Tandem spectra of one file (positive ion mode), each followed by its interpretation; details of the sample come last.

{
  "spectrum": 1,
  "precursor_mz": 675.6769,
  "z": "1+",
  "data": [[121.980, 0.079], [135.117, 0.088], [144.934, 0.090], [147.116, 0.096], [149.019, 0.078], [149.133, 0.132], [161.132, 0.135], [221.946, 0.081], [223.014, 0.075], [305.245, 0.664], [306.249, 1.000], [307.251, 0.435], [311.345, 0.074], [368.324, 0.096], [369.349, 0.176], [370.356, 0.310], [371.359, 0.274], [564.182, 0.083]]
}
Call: Fragments with one fitting formula: 149.133 C11H17+, 135.117 C10H15+. Eluted at 28.9 min.

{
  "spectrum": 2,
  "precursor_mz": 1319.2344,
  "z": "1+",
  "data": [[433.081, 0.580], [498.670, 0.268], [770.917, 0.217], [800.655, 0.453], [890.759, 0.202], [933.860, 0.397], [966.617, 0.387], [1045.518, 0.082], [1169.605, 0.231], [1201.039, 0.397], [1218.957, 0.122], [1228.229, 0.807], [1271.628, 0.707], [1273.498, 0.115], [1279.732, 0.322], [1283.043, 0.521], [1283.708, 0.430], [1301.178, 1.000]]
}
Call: Composition C90H160NO4+; not identified further. Another ion of the same compound would help confirm this. Much of the strong signal is not assigned to this ion. Eluted at 29.0 min.

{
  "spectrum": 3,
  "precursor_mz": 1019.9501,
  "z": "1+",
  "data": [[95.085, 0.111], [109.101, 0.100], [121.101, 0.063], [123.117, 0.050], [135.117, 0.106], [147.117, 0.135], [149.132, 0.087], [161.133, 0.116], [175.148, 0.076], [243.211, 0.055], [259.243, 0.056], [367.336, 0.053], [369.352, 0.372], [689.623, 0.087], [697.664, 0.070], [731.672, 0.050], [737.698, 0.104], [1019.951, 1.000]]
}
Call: Likely formula C72H122O2 ([M+H]+, ion C72H123O2+). A better scan would help confirm this. Estimated probability 0.71. Eluted at 29.0 min.
Possible structures for C72H122O2 [M+H]+ (probability): CC(C)CCCC(C)C1CCC2C3CC=C4CC(CCCCCCCCC=CCCCCCCCC(=O)OC5CCC6(C)C(=CCC7C6CCC6(C)C(C(C)CCCC(C)C)CCC76)C5)CCC4(C)C3CCC12C, p=0.25; none of these, p=0.75

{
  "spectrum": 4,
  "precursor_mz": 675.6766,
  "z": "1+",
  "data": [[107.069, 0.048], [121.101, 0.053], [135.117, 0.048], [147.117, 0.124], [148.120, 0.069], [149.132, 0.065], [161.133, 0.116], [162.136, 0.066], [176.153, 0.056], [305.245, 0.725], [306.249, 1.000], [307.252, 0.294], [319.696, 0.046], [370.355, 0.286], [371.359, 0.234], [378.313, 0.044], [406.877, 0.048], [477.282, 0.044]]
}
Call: Fragments with one fitting formula: 149.132 C11H17+, 147.117 C11H15+, 121.101 C9H13+. Eluted at 29.1 min.

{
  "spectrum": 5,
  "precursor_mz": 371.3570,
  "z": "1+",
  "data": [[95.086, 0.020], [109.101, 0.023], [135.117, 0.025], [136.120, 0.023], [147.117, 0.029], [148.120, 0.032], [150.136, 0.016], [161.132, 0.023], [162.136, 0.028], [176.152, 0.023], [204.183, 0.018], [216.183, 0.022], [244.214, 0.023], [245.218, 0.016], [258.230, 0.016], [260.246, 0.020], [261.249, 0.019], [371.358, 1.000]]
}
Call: Fragments with one fitting formula: 161.132 C12H17+, 147.117 C11H15+, 135.117 C10H15+. Eluted at 29.1 min.

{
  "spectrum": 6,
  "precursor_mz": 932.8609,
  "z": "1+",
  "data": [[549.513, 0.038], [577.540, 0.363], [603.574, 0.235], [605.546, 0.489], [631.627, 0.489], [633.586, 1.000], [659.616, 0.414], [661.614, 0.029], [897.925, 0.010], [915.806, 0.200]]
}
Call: Composition C59H114NO6+; not identified further. Eluted at 29.1 min.

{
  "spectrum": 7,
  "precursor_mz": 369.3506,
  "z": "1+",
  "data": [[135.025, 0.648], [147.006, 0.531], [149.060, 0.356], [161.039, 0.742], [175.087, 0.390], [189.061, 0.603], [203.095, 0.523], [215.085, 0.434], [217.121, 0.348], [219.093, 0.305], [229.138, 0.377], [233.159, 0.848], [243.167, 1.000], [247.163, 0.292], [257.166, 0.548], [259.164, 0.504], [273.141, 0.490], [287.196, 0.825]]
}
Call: Composition C27H45+; not identified further. A better scan would help confirm this. Much of the strong signal is not assigned to this ion. Eluted at 29.2 min.

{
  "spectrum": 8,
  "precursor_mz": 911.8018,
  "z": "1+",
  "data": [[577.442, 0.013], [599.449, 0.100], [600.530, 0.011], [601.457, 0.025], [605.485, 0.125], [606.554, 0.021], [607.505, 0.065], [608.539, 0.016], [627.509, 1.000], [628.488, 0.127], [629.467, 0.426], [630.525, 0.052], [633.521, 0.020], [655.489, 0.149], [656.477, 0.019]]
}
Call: Composition C57H108NaO6+; not identified further. A better scan would help confirm this. Much of the strong signal is not assigned to this ion. Eluted at 29.2 min.

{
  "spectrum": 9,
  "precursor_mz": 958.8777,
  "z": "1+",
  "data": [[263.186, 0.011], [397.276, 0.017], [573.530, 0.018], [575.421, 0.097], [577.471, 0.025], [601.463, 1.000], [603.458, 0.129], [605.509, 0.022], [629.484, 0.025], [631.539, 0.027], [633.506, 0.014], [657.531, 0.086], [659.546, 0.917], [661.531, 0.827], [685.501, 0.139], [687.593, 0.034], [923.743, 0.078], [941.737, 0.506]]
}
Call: Tentative composition C61H116NO6+. A better scan would help confirm this. Much of the strong signal is not assigned to this ion. Eluted at 29.3 min.

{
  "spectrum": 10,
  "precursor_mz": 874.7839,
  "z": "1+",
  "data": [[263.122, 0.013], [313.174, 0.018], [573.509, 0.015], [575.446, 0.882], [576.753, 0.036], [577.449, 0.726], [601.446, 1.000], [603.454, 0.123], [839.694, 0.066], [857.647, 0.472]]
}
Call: Composition C55H104NO6+; not identified further. A better scan would help confirm this. Much of the strong signal is not assigned to this ion. Eluted at 29.3 min.

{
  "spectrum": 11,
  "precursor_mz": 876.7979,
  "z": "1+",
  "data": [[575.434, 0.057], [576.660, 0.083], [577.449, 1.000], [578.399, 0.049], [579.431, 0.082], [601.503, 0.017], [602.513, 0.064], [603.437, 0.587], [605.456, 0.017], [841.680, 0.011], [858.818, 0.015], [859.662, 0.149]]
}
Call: Composition C55H106NO6+; not identified further. A better scan would help confirm this. Much of the strong signal is not assigned to this ion. Eluted at 29.3 min.

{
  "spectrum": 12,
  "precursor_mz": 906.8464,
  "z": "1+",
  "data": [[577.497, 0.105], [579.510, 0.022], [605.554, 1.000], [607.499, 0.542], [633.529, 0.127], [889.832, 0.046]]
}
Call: Composition C57H112NO6+; not identified further. A better scan would help confirm this. Eluted at 29.3 min.

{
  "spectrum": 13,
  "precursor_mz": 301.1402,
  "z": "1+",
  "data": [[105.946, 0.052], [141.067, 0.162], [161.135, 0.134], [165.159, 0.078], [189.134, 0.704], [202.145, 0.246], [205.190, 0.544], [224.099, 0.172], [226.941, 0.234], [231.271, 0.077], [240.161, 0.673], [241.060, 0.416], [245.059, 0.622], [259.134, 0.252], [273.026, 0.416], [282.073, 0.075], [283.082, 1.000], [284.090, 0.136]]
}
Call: Tentative composition C16H22NaO4+. A better scan would help confirm this. Eluted at 29.3 min.

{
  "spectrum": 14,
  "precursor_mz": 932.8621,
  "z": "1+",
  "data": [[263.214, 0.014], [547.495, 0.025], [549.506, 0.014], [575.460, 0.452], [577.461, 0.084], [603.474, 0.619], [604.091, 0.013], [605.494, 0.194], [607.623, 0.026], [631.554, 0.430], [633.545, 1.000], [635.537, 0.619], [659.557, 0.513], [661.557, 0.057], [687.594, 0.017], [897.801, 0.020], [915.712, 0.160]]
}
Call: Tentative composition C59H114NO6+. Much of the strong signal is not assigned to this ion. Eluted at 29.3 min.

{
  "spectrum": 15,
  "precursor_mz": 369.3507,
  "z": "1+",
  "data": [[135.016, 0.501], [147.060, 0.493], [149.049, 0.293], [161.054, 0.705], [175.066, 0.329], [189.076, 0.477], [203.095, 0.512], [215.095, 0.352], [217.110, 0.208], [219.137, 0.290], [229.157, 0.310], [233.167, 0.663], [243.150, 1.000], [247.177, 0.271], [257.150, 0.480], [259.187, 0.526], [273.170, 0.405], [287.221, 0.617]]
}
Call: Composition C27H45+; not identified further. A better scan would help confirm this. Much of the strong signal is not assigned to this ion. Eluted at 29.4 min.

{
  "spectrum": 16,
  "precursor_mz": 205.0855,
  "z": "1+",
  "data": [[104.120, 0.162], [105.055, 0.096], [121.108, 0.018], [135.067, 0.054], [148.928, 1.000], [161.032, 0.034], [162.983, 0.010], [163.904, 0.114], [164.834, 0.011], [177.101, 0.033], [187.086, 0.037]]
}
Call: Tentative composition C12H13O3+. A better scan would help confirm this. Much of the strong signal is not assigned to this ion. Eluted at 29.4 min.

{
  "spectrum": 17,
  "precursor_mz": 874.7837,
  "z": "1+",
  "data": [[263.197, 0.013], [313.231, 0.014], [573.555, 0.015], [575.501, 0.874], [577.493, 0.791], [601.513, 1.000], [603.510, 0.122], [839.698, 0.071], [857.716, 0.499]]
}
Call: Composition C55H104NO6+; not identified further. Much of the strong signal is not assigned to this ion. Eluted at 29.4 min.

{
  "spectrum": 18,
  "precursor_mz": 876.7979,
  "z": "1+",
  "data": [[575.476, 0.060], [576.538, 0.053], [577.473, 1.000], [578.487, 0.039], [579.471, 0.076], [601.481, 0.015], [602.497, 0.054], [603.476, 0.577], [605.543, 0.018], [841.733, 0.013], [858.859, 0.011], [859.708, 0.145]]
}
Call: Tentative composition C55H106NO6+. A better scan would help confirm this. Eluted at 29.5 min.

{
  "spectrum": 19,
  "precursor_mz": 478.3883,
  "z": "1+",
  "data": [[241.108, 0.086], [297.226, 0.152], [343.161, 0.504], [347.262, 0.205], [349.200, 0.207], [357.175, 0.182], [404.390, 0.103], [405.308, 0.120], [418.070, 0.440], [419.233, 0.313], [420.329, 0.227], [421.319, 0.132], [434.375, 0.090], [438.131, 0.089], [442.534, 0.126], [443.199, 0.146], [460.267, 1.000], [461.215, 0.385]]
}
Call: Losses from the precursor: C2H2O3 to 404.390. Tentative composition C29H52NO4+. A better scan would help confirm this. Much of the strong signal is not assigned to this ion. Eluted at 29.5 min.

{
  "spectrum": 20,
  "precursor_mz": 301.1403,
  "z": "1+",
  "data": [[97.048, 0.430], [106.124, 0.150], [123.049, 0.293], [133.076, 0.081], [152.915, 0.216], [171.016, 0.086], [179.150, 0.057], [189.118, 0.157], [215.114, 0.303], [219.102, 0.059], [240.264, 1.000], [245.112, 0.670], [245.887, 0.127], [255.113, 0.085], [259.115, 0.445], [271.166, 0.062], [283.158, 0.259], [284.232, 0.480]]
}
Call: Tentative composition C16H22NaO4+. A better scan would help confirm this. Eluted at 29.6 min.

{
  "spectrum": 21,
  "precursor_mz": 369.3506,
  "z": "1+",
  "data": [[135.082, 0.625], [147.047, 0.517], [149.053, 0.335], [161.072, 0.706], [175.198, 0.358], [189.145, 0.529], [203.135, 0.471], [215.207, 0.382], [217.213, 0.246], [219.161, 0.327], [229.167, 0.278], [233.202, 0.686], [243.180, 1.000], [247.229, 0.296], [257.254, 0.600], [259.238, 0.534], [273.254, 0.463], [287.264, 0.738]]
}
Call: Composition C27H45+; not identified further. A better scan would help confirm this. Much of the strong signal is not assigned to this ion. Eluted at 29.6 min.

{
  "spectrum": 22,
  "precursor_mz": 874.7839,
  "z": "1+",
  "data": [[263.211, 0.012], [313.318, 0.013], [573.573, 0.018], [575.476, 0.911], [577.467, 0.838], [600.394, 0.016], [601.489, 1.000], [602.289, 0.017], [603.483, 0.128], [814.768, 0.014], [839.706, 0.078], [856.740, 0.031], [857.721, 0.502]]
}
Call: Composition C55H104NO6+; not identified further. A better scan would help confirm this. Much of the strong signal is not assigned to this ion. Eluted at 29.6 min.

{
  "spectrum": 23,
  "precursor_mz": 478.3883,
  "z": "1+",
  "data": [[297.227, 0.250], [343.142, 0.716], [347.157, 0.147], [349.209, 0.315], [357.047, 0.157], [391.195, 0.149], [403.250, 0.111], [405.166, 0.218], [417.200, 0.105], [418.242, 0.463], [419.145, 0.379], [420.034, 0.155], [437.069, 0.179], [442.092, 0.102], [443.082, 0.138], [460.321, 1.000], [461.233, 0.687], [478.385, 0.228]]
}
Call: Tentative composition C29H52NO4+. A better scan would help confirm this. Much of the strong signal is not assigned to this ion. Eluted at 29.7 min.

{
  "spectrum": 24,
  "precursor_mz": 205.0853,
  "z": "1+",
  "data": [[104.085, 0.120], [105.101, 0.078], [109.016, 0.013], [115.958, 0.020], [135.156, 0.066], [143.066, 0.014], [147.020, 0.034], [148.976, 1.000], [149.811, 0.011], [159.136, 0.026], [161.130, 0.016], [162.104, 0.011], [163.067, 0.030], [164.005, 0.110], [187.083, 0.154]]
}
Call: Tentative composition C12H13O3+. A better scan would help confirm this. Much of the strong signal is not assigned to this ion. Eluted at 29.8 min.

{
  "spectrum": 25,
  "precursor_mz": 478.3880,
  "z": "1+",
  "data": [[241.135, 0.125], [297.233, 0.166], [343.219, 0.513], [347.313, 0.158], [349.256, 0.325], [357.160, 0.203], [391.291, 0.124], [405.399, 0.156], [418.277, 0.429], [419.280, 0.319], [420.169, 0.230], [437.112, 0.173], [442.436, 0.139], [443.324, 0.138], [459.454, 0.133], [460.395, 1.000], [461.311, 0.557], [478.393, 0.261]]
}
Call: Tentative composition C29H52NO4+. A better scan would help confirm this. Much of the strong signal is not assigned to this ion. Eluted at 29.9 min.

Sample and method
Mass spectrometer: LTQ Velos ETD
Study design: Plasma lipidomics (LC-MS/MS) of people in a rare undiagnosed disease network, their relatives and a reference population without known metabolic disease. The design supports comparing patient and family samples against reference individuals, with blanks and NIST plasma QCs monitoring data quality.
Method: LC-MS/MS lipidomics positive mode
Run type: pooled QC
Study: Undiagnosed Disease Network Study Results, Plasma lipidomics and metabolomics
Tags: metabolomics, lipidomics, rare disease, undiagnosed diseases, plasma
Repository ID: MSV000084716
